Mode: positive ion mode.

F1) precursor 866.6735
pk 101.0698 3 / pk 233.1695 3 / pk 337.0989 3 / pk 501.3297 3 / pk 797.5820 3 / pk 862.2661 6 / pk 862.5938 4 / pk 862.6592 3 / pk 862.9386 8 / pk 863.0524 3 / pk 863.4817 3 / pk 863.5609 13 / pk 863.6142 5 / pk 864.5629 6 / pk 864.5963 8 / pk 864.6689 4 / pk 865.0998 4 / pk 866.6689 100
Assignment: Best ion formula, uncertain: C48H93NNaO10+. This ion alone may not settle the call. RT 10.7 min.

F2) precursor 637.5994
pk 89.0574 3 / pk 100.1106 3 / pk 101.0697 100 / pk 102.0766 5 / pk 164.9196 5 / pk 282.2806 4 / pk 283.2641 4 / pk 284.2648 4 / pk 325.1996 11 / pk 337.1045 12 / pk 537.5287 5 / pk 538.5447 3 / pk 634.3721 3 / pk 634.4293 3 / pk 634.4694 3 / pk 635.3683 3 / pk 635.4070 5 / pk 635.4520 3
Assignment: Likely inorganic or metal-containing ion. This scan alone may not settle the call. RT 10.5 min.

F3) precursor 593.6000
pk 101.0684 6 / pk 211.7775 6 / pk 282.2746 8 / pk 283.2843 5 / pk 309.3200 10 / pk 310.1854 5 / pk 310.3114 100 = C20H40NO+ / pk 311.2711 7 / pk 311.3136 22 / pk 327.3389 23 / pk 328.3462 9 / pk 337.1152 6 / pk 447.2806 5 / pk 466.5407 5 / pk 537.4897 5 / pk 590.5585 7 / pk 590.7343 5 / pk 593.5963 61 = C38H77N2O2+ precursor
Assignment: Best ion formula, uncertain: C38H77N2O2+. RT 10.9 min.
Chance of each structure for C38H76N2O2 [M+H]+: CCCCCCCCCCCCCCCCCC(=O)NCCNC(=O)CCCCCCCCCCCCCCCCC 46% | other 54%

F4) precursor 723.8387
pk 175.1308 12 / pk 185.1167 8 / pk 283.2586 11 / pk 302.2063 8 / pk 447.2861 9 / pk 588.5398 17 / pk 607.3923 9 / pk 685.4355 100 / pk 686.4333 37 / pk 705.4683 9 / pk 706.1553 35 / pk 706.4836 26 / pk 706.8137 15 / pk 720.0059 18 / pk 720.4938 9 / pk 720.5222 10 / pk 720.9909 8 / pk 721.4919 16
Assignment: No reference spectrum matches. No formula scored well. Neutral losses: NH3 to 706.8137. RT 10.7 min.

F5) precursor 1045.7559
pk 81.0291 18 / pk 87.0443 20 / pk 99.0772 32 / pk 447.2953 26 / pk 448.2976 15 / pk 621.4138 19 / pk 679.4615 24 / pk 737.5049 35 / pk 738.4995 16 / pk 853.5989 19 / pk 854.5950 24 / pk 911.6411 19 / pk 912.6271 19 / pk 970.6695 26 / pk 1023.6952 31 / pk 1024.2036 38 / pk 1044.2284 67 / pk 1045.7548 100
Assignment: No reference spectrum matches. No formula scored well. Small ions: 87.0443 C4H7O2+. RT 10.6 min.

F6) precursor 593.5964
pk 131.0798 3 / pk 158.9668 3 / pk 309.3255 12 = C20H41N2+ / pk 310.1041 3 / pk 310.1993 4 / pk 310.3097 100 = C20H40NO+ / pk 311.3144 23 / pk 312.3225 6 / pk 327.3395 20 / pk 328.3335 14 / pk 338.3500 4 / pk 493.0002 3 / pk 525.3077 3 / pk 590.7310 3 / pk 591.1200 4 / pk 591.1821 3 / pk 591.4211 4 / pk 593.5980 49 = C38H77N2O2+ precursor
Assignment: Tentatively CCCCCCCCCCCCCCCCCC(=O)NCCNC(=O)CCCCCCCCCCCCCCCCC or a related isomer (C38H76N2O2, [M+H]+). This scan alone may not settle the call. RT 10.9 min.
Chance of each structure for C38H76N2O2 [M+H]+: CCCCCCCCCCCCCCCCCC(=O)NCCNC(=O)CCCCCCCCCCCCCCCCC 62% | CC(C)CCCCCCCCCCCCCCC(=O)NCCNC(=O)CCCCCCCCCCCCCCC(C)C 7% | other 31%

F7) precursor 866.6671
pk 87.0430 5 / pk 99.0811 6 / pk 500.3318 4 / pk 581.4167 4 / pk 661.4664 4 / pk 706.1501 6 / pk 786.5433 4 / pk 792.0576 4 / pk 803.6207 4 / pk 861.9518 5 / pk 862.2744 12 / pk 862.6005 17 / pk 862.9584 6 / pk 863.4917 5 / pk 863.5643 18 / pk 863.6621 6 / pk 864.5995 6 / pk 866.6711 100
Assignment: Best ion formula, uncertain: C48H93NNaO10+. This ion alone may not settle the call. RT 10.6 min.

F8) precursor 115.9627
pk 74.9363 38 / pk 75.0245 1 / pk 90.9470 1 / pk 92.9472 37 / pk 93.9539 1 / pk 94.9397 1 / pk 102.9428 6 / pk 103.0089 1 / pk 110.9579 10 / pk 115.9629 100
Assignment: Likely inorganic or metal-containing ion. This scan alone may not settle the call. RT 11.1 min.

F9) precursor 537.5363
pk 85.9519 3 / pk 254.2479 2 / pk 269.2163 3 / pk 281.2935 16 = C18H37N2+ / pk 282.2791 100 = C18H36NO+ / pk 283.2806 30 / pk 299.3047 19 = C18H39N2O+ / pk 300.3073 5 / pk 368.2617 3 / pk 415.8012 2 / pk 454.9199 2 / pk 512.9481 2 / pk 535.0950 2 / pk 535.3326 4 / pk 535.3992 2 / pk 535.4389 2 / pk 535.4857 2 / pk 537.5353 60 = C34H69N2O2+ precursor
Assignment: Tentatively N-[2-(hexadecanoylamino)ethyl]hexadecanamide, CCCCCCCCCCCCCCCC(=O)NCCNC(=O)CCCCCCCCCCCCCCC or a related isomer (C34H68N2O2, [M+H]+). This scan alone may not settle the call. RT 10.4 min.
Chance of each structure for C34H68N2O2 [M+H]+: N-[2-(hexadecanoylamino)ethyl]hexadecanamide, CCCCCCCCCCCCCCCC(=O)NCCNC(=O)CCCCCCCCCCCCCCC 70% | other 30%

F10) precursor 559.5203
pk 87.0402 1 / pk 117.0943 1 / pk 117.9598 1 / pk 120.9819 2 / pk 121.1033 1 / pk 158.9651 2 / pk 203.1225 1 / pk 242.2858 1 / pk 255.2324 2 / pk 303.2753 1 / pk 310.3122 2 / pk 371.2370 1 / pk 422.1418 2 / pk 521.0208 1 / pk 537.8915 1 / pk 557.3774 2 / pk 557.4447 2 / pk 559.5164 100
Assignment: Best ion formula, uncertain: C34H68N2NaO2+. This ion alone may not settle the call. RT 10.4 min.

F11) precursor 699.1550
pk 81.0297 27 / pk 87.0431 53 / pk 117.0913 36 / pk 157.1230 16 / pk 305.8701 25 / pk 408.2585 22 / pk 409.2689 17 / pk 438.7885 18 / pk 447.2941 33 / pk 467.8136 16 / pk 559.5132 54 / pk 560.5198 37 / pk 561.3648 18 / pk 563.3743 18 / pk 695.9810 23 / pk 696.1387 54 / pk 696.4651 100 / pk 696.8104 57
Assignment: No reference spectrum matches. No formula scored well. Small ions: 157.1230 C9H17O2+, 117.0913 C6H13O2+, 87.0431 C4H7O2+. RT 10.5 min.

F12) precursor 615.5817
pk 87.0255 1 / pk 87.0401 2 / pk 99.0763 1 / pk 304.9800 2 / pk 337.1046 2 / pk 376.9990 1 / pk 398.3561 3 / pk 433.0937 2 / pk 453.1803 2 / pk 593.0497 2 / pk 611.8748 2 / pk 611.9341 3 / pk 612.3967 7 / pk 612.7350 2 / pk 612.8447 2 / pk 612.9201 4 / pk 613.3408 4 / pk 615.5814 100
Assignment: Best ion formula, uncertain: C38H76N2NaO2+. This ion alone may not settle the call. RT 10.8 min.

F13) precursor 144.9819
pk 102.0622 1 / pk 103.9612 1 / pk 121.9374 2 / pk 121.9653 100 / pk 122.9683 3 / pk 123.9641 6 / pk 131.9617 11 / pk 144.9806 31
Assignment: Likely inorganic or metal-containing ion. RT 11.0 min.

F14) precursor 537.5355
pk 254.2463 2 / pk 281.2959 23 = C18H37N2+ / pk 282.2792 100 = C18H36NO+ / pk 283.2840 18 / pk 284.2799 1 / pk 299.3051 23 = C18H39N2O+ / pk 300.3102 5 / pk 310.3104 2 / pk 537.5360 84 = C34H69N2O2+ precursor
Assignment: Tentatively N-[2-(hexadecanoylamino)ethyl]hexadecanamide, CCCCCCCCCCCCCCCC(=O)NCCNC(=O)CCCCCCCCCCCCCCC or a related isomer (C34H68N2O2, [M+H]+). RT 10.5 min.
Chance of each structure for C34H68N2O2 [M+H]+: N-[2-(hexadecanoylamino)ethyl]hexadecanamide, CCCCCCCCCCCCCCCC(=O)NCCNC(=O)CCCCCCCCCCCCCCC 68% | other 32%

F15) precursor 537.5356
pk 254.2472 1 / pk 281.2947 22 = C18H37N2+ / pk 282.2790 100 = C18H36NO+ / pk 283.2816 19 / pk 284.2875 2 / pk 299.3052 24 = C18H39N2O+ / pk 300.3081 3 / pk 301.3153 1 / pk 309.3245 1 / pk 537.5343 53 = C34H69N2O2+ precursor
Assignment: Tentatively N-[2-(hexadecanoylamino)ethyl]hexadecanamide, CCCCCCCCCCCCCCCC(=O)NCCNC(=O)CCCCCCCCCCCCCCC or a related isomer (C34H68N2O2, [M+H]+). Likely class: Fatty Acyls. RT 10.5 min.
Chance of each structure for C34H68N2O2 [M+H]+: N-[2-(hexadecanoylamino)ethyl]hexadecanamide, CCCCCCCCCCCCCCCC(=O)NCCNC(=O)CCCCCCCCCCCCCCC 68% | other 32%

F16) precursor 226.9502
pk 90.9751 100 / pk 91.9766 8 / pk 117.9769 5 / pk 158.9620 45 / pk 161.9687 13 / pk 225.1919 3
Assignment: Likely inorganic or metal-containing ion. RT 11.0 min.

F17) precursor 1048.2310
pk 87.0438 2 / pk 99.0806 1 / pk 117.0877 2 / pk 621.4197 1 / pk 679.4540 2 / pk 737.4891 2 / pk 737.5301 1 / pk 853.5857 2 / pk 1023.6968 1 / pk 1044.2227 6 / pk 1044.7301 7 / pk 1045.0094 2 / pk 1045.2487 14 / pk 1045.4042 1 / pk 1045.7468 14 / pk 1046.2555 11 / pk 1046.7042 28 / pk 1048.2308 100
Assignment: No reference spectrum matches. No formula scored well. Small ions: 99.0806 C6H11O+, 87.0438 C4H7O2+. RT 10.6 min.

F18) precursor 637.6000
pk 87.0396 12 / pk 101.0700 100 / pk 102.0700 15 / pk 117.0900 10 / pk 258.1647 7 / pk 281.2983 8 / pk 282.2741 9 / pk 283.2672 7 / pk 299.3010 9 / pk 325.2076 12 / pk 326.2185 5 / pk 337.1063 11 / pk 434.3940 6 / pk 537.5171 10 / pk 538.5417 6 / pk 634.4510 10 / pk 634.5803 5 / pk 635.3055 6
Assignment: Likely inorganic or metal-containing ion. This scan alone may not settle the call. RT 10.5 min.

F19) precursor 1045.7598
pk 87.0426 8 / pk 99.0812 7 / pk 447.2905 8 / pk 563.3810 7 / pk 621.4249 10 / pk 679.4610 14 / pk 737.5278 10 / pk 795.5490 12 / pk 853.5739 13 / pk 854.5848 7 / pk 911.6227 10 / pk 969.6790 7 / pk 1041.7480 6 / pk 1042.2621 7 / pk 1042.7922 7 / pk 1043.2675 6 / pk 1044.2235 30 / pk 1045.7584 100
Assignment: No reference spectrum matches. No formula scored well. Small ions: 99.0812 C6H11O+. RT 10.6 min.

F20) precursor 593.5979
pk 87.8745 2 / pk 148.0404 2 / pk 158.9647 2 / pk 287.1314 2 / pk 298.9626 2 / pk 299.3009 3 / pk 309.3288 11 / pk 310.2662 4 / pk 310.3111 100 = C20H40NO+ / pk 311.3149 28 / pk 327.3364 18 = C20H43N2O+ / pk 590.3940 5 / pk 590.5377 2 / pk 590.7300 3 / pk 591.3273 3 / pk 591.3606 6 / pk 591.4090 2 / pk 593.5992 53 = C38H77N2O2+ precursor
Assignment: Tentatively CCCCCCCCCCCCCCCCCC(=O)NCCNC(=O)CCCCCCCCCCCCCCCCC or a related isomer (C38H76N2O2, [M+H]+). This scan alone may not settle the call. RT 10.9 min.
Chance of each structure for C38H76N2O2 [M+H]+: CCCCCCCCCCCCCCCCCC(=O)NCCNC(=O)CCCCCCCCCCCCCCCCC 66% | CC(C)CCCCCCCCCCCCCCC(=O)NCCNC(=O)CCCCCCCCCCCCCCC(C)C 5% | other 29%

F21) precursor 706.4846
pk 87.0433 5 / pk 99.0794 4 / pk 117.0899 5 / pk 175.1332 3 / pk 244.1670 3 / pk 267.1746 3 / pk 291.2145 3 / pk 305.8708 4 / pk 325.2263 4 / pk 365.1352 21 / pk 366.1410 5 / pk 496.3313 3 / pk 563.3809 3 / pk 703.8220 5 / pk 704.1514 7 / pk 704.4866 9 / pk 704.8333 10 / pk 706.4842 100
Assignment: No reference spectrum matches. No formula scored well. Small ions: 87.0433 C4H7O2+. RT 10.5 min.

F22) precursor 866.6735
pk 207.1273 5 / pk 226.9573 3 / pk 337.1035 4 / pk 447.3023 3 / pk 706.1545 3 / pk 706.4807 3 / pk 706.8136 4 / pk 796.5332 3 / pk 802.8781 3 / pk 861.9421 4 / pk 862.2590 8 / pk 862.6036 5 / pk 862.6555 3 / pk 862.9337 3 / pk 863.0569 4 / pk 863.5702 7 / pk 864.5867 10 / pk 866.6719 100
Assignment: Best ion formula, uncertain: C48H93NNaO10+. This ion alone may not settle the call. RT 10.6 min.

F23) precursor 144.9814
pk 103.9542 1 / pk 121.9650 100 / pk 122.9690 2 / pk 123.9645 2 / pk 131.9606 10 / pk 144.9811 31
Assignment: Likely inorganic or metal-containing ion. RT 11.0 min.

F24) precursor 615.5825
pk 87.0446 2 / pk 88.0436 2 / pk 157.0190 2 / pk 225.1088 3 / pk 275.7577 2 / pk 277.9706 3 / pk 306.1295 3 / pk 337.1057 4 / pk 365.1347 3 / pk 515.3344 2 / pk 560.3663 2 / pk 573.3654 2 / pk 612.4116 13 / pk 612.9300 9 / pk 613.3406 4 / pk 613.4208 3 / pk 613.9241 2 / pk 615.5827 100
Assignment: Best ion formula, uncertain: C38H76N2NaO2+. This ion alone may not settle the call. RT 10.8 min.

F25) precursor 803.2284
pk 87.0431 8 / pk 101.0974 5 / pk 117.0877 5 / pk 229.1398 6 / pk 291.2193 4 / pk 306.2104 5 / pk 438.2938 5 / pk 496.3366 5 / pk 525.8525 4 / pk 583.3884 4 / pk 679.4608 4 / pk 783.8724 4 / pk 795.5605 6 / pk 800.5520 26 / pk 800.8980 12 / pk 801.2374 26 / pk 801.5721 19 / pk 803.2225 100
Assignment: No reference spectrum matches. No formula scored well. Small ions: 87.0431 C4H7O2+. RT 10.3 min.

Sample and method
Species: Homo sapiens
Instrument: maXis
Material: feces
Dataset: Danone fermentation study
Keywords: fecal, fermentation, fermented foods
